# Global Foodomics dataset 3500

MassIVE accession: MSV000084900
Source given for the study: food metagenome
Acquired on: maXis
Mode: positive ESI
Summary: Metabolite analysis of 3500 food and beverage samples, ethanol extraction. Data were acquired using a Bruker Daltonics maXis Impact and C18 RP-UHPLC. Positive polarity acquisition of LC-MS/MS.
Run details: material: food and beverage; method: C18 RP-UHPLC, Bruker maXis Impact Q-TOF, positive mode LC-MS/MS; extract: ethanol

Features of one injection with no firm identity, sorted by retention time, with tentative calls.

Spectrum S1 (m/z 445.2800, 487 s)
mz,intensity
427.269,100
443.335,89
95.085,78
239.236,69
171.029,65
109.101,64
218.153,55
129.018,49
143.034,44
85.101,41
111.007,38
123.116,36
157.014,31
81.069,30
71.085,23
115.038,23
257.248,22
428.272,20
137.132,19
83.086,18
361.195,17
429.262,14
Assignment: Mass differences fit H2O to 427.269. Fragments with one fitting formula: 137.132 C10H17+, 115.038 C5H7O3+, 111.007 C5H3O3+, 109.101 C8H13+, 95.085 C7H11+, 85.101 C6H13+, 83.086 C6H11+, 81.069 C6H9+, 71.085 C5H11+.

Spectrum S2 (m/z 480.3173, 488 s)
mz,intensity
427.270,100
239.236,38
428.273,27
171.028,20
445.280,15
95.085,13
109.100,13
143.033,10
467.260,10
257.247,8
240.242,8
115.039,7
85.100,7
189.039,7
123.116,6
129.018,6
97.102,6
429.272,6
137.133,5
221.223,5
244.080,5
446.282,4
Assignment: Ion formula probably C23H46NO9+. This spectrum alone may not be enough to confirm it.
Peak assignments: 445.280 C23H41O8+ (loss of H2O + NH3) | 427.270 C23H39O7+ (loss of 2 H2O + NH3) | 257.247 C16H33O2+ | 244.080 C10H14NO6+ | 239.236 C16H31O+ | 221.223 C16H29+ | 189.039 C7H9O6+ | 171.028 C7H7O5+ | 143.033 C6H7O4+ | 137.133 C10H17+ | 129.018 C5H5O4+ | 123.116 C9H15+ | 115.039 C5H7O3+ | 109.100 C8H13+ | 97.102 C7H13+ | 95.085 C7H11+ | 85.100 C6H13+

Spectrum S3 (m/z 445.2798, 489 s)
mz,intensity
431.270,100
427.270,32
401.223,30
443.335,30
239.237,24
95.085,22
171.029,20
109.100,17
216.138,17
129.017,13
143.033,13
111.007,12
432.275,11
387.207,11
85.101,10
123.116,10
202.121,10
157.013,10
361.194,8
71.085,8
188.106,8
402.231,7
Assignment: Mass differences fit H2O to 427.270. Fragments with one fitting formula: 111.007 C5H3O3+, 95.085 C7H11+, 85.101 C6H13+, 71.085 C5H11+.

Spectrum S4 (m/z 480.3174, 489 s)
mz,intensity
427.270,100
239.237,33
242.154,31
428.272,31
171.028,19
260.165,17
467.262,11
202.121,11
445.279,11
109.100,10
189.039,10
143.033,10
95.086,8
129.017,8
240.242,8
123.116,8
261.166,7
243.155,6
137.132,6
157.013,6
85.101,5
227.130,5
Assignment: Ion formula probably C23H46NO9+. This spectrum alone may not be enough to confirm it.
Peak assignments: 445.279 C23H41O8+ (loss of H2O + NH3) | 427.270 C23H39O7+ (loss of 2 H2O + NH3) | 260.165 C16H22NO2+ | 242.154 C16H20NO+ | 239.237 C16H31O+ | 189.039 C7H9O6+ | 171.028 C7H7O5+ | 157.013 C6H5O5+ | 143.033 C6H7O4+ | 137.132 C10H17+ | 129.017 C5H5O4+ | 123.116 C9H15+ | 109.100 C8H13+ | 95.086 C7H11+ | 85.101 C6H13+

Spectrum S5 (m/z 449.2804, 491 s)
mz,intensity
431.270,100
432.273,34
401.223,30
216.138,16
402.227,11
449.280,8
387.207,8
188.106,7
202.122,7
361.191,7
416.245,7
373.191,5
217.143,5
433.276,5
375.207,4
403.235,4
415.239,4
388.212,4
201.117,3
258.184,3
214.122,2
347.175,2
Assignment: Mass differences fit H2O to 431.270. Formula candidates: C28H37N2O3+ (90% of fragment height). The first would be C28H36N2O3 as [M+H]+. Under C28H37N2O3+: fragments: 431.270 C28H35N2O2+, 401.223 C26H29N2O2+, 387.207 C25H27N2O2+, 375.207 C24H27N2O2+, 361.191 C23H25N2O2+, 216.138 C14H18NO+, 188.106 C12H14NO+.

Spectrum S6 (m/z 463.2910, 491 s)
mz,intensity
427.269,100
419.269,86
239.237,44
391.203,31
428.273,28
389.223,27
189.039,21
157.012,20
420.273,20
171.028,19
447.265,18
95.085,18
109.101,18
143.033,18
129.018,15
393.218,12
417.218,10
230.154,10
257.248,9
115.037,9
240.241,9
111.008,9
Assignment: Mass differences fit 2 H2O to 427.269. Fragments with one fitting formula: 111.008 C5H3O3+, 109.101 C8H13+, 95.085 C7H11+.

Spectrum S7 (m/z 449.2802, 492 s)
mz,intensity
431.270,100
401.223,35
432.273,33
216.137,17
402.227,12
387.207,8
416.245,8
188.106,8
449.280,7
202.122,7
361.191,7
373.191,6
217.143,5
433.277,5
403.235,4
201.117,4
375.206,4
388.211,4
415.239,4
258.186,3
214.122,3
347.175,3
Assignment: Mass differences fit H2O to 431.270. Formula candidates: C28H37N2O3+ (90% of fragment height). The first would be C28H36N2O3 as [M+H]+. Under C28H37N2O3+: fragments: 431.270 C28H35N2O2+, 403.235 C26H31N2O2+, 401.223 C26H29N2O2+, 387.207 C25H27N2O2+, 361.191 C23H25N2O2+, 216.137 C14H18NO+, 188.106 C12H14NO+.

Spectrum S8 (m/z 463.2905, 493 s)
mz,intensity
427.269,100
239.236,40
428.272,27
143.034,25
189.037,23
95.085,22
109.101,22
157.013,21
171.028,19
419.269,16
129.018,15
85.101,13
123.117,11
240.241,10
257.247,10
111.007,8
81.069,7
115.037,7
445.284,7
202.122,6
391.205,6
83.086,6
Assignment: Mass differences fit 2 H2O to 427.269. Formula candidates: C23H43O9+ (85% of fragment height). The first would be C23H42O9 as [M+H]+. Under C23H43O9+: main product ions: 427.269 C23H39O7+, 257.247 C16H33O2+, 239.236 C16H31O+, 189.037 C7H9O6+, 171.028 C7H7O5+, 157.013 C6H5O5+, 143.034 C6H7O4+, 129.018 C5H5O4+, 123.117 C9H15+, 115.037 C5H7O3+, 111.007 C5H3O3+, 109.101 C8H13+, 95.085 C7H11+, 85.101 C6H13+, 83.086 C6H11+, 81.069 C6H9+.

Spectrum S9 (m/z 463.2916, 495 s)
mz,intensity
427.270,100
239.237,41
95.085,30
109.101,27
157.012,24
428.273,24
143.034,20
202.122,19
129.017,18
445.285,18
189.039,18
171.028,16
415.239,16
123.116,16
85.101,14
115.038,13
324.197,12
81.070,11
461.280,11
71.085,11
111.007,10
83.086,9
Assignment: Mass differences fit 2 H2O to 427.270. Fragments with one fitting formula: 123.116 C9H15+, 111.007 C5H3O3+, 109.101 C8H13+, 85.101 C6H13+, 83.086 C6H11+, 81.070 C6H9+, 71.085 C5H11+. Formula candidates: C24H39N4O5+ (87% of fragment height).

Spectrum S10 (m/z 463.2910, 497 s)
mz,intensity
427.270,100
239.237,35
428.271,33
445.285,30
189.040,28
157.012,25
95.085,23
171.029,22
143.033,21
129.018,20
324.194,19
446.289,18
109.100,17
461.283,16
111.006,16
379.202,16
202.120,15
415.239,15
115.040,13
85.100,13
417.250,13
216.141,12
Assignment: Mass differences fit 2 H2O to 427.270, C2H6O to 417.250. Fragments with one fitting formula: 95.085 C7H11+, 85.100 C6H13+.

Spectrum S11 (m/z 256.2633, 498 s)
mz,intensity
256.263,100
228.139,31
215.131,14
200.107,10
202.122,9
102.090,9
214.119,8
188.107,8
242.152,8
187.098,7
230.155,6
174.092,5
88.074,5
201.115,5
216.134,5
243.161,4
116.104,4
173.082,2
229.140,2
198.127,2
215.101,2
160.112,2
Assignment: Composition C16H34NO+; not identified further. A better scan would help confirm this.

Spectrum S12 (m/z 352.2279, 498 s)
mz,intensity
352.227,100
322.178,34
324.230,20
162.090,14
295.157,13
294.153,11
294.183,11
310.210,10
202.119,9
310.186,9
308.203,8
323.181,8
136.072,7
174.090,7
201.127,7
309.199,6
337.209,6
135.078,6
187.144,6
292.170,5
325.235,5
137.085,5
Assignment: Ion formula probably C23H30NO2+.
Peak assignments: 352.227 C23H30NO2+ precursor | 324.230 C22H30NO+ (loss of CO) | 322.178 C21H24NO2+ (loss of C2H6) | 294.183 C20H24NO+ (loss of C3H6O) | 292.170 C20H22NO+ (loss of C3H8O) | 201.127 C14H17O+ (loss of C9H13NO) | 174.090 C11H12NO+ (loss of C12H18O) | 162.090 C10H12NO+ (loss of C13H18O)
Structure candidates for C23H29NO2 [M+H]+, most likely first: COc1cc2c(cc1OC)C(C(C)c1ccc(CC(C)C)cc1)=NCC2 (14%) | none of these (86%)

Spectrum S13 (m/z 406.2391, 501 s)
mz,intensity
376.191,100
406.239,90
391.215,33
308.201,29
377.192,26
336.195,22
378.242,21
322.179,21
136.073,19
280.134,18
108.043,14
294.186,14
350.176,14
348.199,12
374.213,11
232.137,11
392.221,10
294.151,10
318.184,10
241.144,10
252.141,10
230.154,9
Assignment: Mass differences fit CO to 378.242, CH4O to 374.213, C4H8 to 350.176.

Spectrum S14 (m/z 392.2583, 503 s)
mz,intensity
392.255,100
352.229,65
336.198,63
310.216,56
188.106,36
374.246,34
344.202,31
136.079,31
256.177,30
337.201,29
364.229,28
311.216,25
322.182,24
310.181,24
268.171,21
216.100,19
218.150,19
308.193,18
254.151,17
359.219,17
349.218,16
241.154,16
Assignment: Mass differences fit H2O to 374.246.

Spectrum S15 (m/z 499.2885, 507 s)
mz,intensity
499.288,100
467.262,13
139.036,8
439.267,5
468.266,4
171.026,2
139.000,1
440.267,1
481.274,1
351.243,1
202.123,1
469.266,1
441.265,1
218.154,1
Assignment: Mass differences fit CH4O to 467.262, C2H4O2 to 439.267.

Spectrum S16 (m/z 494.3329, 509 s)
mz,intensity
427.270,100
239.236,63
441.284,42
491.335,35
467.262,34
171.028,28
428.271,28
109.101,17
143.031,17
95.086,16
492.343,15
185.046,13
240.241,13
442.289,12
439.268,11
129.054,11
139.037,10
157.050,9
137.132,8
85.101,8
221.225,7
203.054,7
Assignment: Fragments with one fitting formula: 137.132 C10H17+, 109.101 C8H13+, 95.086 C7H11+, 85.101 C6H13+. Formula candidates: C24H48NO9+ (71% of fragment height).

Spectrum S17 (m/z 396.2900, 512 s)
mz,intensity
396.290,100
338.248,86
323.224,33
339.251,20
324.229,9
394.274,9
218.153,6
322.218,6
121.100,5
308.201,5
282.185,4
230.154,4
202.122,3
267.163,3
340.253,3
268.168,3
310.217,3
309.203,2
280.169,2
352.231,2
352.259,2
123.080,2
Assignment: Ion C26H38NO2+, likely [M+H]+ of C26H37NO2; structure open.
Peak assignments: 396.290 C26H38NO2+ precursor | 338.248 C23H32NO+ (loss of C3H6O) | 308.201 C21H26NO+ (loss of C5H12O) | 282.185 C19H24NO+ (loss of C7H14O) | 230.154 C15H20NO+ (loss of C11H18O) | 218.153 C14H20NO+ (loss of C12H18O) | 121.100 C9H13+

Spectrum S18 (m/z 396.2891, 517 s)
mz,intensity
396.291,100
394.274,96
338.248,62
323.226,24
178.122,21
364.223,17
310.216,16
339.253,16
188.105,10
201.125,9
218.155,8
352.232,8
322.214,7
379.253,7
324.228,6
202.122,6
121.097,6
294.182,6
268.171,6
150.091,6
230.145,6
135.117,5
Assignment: Ion formula probably C26H38NO2+.

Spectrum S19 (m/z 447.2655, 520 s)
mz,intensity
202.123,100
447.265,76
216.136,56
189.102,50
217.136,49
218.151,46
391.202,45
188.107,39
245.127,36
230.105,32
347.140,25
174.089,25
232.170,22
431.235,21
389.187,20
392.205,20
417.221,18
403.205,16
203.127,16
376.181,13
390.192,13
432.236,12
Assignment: Mass differences fit C4H8 to 391.202. Formula candidates: C25H39N2O3S+ (92% of fragment height).

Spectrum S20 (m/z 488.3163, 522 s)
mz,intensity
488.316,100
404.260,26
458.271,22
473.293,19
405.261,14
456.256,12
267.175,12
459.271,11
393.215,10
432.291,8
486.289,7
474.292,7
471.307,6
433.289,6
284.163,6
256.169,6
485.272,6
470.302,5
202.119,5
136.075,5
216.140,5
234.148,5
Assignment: Mass differences fit H2O to 470.302. Formula candidates: C32H42NO3+ (65% of fragment height). The first would be C32H41NO3 as [M+H]+. Under C32H42NO3+: fragment formulas: 470.302 C32H40NO2+, 458.271 C30H36NO3+, 432.291 C29H38NO2+, 404.260 C27H34NO2+, 284.163 C18H22NO2+, 267.175 C19H23O+, 256.169 C17H22NO+, 234.148 C14H20NO2+, 136.075 C8H10NO+.

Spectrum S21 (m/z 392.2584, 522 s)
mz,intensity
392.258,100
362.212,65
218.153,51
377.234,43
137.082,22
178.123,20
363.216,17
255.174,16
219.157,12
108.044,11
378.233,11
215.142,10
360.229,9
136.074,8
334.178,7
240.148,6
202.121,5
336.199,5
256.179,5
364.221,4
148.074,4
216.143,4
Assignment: Ion formula probably C26H34NO2+.
Peak assignments: 362.212 C24H28NO2+ (loss of C2H6) | 360.229 C25H30NO+ (loss of CH4O) | 334.178 C22H24NO2+ (loss of C4H10) | 255.174 C18H23O+ (loss of C8H11NO) | 218.153 C14H20NO+ (loss of C12H14O) | 215.142 C15H19O+ (loss of C11H15NO) | 178.123 C11H16NO+ | 148.074 C9H10NO+ | 136.074 C8H10NO+ | 108.044 C6H6NO+

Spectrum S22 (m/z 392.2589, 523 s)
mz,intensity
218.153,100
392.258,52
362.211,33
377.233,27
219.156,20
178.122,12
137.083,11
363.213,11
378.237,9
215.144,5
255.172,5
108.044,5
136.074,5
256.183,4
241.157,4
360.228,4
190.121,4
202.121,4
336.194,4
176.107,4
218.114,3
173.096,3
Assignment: Ion formula probably C26H34NO2+.
Peak assignments: 392.258 C26H34NO2+ precursor | 362.211 C24H28NO2+ (loss of C2H6) | 255.172 C18H23O+ (loss of C8H11NO) | 218.153 C14H20NO+ (loss of C12H14O) | 215.144 C15H19O+ (loss of C11H15NO) | 178.122 C11H16NO+ | 136.074 C8H10NO+ | 108.044 C6H6NO+
